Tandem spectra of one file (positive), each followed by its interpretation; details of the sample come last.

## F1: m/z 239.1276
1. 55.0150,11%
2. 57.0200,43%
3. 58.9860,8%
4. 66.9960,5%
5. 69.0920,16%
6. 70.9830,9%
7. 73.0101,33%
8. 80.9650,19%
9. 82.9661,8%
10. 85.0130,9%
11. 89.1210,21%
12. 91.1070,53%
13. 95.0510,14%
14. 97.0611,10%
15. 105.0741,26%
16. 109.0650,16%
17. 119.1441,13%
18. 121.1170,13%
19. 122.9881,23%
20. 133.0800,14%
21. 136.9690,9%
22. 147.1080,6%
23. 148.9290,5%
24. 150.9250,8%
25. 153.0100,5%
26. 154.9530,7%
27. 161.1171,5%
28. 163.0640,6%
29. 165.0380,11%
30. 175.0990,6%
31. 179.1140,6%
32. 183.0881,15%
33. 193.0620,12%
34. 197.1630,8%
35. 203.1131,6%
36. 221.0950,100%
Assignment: Unassigned. RT = 765 s

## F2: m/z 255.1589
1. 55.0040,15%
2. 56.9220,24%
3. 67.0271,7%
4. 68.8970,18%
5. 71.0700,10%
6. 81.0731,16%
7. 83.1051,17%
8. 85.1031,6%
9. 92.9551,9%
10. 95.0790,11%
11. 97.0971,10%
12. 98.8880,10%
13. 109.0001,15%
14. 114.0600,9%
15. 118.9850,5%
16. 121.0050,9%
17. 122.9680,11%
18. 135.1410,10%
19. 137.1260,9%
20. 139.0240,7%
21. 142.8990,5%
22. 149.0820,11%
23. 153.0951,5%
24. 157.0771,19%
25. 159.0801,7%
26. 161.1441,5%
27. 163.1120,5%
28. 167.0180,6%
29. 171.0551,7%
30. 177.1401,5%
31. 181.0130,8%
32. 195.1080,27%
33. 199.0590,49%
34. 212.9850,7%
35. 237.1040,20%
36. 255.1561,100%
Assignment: Not annotated. RT = 766 s

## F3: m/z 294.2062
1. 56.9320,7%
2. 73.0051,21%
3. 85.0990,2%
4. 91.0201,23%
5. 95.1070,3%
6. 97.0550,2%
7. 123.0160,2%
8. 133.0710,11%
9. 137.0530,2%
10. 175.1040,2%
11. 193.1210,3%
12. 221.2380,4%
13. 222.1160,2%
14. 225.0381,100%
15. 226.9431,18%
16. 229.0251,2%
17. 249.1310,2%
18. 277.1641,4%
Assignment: Ion formula probably C17H28NO3+. Some main peaks are unassigned, so the spectrum may be mixed. RT = 766 s

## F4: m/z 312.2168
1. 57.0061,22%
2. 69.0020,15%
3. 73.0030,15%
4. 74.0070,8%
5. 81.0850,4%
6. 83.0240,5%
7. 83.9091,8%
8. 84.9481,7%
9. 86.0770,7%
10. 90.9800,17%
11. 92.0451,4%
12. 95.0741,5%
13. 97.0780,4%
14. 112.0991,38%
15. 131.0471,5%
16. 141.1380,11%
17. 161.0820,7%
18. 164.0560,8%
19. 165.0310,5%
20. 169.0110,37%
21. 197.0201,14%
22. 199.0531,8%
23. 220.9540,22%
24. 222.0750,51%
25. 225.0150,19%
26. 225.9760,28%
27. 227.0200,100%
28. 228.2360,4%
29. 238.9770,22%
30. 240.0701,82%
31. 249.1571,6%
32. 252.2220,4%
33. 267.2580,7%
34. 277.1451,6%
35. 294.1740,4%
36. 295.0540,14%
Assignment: Ion formula probably C17H30NO4+. Some main peaks are unassigned, so the spectrum may be mixed. RT = 766 s

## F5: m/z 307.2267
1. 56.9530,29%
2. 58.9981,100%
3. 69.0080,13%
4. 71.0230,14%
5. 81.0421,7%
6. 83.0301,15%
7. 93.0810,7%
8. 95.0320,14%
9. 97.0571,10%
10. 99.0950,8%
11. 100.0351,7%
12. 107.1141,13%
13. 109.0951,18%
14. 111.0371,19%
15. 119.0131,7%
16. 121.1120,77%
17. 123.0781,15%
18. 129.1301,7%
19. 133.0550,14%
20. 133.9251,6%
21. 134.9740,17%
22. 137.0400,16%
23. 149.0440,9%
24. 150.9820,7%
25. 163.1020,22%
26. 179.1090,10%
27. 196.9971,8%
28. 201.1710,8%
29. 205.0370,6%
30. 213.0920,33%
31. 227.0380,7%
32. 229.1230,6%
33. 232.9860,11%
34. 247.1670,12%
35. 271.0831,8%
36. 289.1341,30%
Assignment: Unassigned. RT = 766 s

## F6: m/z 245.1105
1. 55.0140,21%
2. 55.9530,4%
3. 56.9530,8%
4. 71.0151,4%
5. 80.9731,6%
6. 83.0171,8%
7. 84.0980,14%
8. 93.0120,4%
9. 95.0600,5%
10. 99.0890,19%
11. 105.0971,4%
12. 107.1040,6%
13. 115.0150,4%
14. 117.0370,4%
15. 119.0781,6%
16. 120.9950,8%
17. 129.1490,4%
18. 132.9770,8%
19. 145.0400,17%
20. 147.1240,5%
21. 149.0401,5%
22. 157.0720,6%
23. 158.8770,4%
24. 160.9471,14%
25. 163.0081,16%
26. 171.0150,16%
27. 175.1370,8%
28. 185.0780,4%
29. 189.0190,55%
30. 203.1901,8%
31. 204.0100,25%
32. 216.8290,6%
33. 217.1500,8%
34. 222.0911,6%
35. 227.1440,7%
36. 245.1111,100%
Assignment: Unassigned. RT = 766 s

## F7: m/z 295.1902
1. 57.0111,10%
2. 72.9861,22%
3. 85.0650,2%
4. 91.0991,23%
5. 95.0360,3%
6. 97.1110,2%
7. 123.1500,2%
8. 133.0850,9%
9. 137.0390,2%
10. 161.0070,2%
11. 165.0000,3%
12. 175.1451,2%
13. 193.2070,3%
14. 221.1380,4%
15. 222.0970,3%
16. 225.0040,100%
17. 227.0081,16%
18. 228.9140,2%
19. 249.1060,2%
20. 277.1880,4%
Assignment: Reads as siloxane background ion. This scan alone may not settle the call. RT = 766 s

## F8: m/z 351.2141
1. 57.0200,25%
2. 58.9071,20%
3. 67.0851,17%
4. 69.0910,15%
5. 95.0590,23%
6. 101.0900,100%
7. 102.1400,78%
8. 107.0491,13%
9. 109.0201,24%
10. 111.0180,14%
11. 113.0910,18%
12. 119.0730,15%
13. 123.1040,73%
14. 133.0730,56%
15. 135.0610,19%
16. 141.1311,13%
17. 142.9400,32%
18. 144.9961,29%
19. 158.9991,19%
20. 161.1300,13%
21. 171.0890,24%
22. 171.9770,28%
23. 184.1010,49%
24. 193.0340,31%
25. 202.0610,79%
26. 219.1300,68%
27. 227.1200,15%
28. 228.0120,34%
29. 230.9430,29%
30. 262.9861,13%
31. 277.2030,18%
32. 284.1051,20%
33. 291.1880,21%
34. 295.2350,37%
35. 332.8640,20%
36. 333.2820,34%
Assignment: No annotation. RT = 766 s

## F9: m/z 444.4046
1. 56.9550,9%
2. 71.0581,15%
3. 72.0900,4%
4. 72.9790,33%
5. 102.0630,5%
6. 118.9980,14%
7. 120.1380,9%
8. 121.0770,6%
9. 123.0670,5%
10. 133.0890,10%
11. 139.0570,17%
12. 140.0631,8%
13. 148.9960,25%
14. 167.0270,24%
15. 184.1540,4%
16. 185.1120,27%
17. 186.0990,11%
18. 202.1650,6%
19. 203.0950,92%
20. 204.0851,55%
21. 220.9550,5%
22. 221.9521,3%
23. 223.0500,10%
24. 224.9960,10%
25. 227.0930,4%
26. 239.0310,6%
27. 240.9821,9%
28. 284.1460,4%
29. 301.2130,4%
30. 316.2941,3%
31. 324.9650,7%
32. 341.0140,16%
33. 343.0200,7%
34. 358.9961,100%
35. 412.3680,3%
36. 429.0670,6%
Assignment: Ion formula probably C26H54NO4+. Some main peaks are unassigned, so the spectrum may be mixed. RT = 767 s

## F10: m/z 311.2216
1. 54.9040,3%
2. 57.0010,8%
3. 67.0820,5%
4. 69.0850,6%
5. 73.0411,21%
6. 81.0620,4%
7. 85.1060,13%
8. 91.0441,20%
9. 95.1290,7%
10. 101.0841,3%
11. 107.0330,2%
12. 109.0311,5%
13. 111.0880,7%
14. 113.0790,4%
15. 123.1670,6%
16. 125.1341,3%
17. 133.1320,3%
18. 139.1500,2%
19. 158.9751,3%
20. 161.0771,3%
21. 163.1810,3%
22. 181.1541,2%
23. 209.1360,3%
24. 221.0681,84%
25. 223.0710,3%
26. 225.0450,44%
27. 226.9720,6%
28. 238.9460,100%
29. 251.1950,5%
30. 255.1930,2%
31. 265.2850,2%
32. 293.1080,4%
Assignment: Reads as siloxane background ion. This scan alone may not settle the call. RT = 767 s

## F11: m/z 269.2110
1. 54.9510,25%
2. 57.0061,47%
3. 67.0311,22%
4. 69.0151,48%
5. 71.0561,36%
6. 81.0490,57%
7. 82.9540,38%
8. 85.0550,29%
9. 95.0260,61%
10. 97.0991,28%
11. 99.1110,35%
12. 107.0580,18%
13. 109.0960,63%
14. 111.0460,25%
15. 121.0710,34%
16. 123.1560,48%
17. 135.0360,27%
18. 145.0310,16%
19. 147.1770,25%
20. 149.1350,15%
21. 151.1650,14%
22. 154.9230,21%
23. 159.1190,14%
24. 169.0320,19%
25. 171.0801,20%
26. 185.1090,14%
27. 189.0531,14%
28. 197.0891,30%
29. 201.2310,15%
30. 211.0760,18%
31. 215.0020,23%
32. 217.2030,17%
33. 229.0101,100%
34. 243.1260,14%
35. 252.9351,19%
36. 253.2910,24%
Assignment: Composition C16H29O3+; not identified further. This scan alone may not settle the call. Some main peaks are unassigned, so the spectrum may be mixed. RT = 767 s

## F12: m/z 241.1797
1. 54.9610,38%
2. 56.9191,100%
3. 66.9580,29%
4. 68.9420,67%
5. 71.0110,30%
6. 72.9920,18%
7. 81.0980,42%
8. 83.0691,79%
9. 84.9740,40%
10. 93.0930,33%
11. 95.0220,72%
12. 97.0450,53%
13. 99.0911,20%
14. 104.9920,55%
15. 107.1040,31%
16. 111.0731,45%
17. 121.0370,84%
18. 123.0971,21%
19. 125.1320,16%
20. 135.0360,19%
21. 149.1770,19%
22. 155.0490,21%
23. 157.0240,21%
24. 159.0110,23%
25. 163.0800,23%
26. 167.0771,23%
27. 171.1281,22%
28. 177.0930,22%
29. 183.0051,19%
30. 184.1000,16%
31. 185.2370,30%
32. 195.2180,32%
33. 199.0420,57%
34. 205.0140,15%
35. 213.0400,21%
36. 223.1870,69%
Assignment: Unassigned. RT = 767 s

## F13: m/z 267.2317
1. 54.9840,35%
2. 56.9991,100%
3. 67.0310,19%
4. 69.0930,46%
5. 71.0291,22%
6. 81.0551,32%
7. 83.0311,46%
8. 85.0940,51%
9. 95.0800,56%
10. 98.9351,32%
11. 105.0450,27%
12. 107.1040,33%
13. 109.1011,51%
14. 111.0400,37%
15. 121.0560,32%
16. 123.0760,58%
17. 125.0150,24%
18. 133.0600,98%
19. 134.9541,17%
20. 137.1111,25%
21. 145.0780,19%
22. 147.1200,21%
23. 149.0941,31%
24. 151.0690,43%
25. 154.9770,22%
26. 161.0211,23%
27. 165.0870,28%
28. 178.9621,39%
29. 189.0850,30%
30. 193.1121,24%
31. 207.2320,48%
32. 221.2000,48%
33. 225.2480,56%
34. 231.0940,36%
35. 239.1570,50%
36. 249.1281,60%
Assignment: Ion formula probably C17H31O2+. Some main peaks are unassigned, so the spectrum may be mixed. RT = 767 s

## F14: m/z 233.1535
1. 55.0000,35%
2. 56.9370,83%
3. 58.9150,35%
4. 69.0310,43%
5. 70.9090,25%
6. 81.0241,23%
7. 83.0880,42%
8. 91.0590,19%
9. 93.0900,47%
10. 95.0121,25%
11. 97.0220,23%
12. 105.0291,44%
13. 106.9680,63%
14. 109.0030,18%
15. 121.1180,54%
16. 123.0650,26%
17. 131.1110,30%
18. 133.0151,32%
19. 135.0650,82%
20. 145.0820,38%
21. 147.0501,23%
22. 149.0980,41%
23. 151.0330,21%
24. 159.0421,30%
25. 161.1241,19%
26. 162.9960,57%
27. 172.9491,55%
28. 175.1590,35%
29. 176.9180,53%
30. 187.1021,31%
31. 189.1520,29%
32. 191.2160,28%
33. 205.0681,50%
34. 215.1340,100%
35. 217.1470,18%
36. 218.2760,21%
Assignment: Not annotated. RT = 767 s

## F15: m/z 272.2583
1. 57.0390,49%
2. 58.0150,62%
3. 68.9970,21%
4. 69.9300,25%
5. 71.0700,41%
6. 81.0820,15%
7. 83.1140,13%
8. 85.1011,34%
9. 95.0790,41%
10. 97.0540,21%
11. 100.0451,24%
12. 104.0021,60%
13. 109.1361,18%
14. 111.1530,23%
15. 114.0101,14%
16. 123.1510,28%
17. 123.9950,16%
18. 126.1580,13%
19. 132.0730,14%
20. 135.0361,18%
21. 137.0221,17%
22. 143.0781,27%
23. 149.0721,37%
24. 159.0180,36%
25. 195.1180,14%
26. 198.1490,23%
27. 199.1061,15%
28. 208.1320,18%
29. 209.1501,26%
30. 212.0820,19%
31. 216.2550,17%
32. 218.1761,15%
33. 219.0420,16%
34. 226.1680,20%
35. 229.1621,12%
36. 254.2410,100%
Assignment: Ion formula probably C16H34NO2+. Some main peaks are unassigned, so the spectrum may be mixed. RT = 767 s

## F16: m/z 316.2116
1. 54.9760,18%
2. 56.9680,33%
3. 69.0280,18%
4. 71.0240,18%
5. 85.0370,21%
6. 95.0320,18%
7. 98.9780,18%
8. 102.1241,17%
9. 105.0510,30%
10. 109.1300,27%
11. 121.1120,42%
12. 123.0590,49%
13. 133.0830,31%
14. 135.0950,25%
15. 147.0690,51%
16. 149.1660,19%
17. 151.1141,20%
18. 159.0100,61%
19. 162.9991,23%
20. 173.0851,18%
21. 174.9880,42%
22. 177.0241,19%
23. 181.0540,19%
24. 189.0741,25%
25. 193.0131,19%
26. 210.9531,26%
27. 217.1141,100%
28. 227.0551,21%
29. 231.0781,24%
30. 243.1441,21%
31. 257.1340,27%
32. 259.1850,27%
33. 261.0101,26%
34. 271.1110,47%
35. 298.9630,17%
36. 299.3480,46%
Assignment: Composition C16H30NO5+; not identified further. This scan alone may not settle the call. Some main peaks are unassigned, so the spectrum may be mixed. RT = 767 s

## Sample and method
Organism: Homo sapiens
Instrument: Orbitrap Eclipse
Preparation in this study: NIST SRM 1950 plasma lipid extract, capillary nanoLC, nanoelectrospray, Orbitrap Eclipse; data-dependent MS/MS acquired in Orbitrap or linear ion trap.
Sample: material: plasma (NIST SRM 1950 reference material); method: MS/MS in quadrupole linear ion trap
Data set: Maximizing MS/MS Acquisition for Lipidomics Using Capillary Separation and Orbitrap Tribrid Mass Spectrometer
Keywords: lipidomics, nanoLC, tribrid instrument
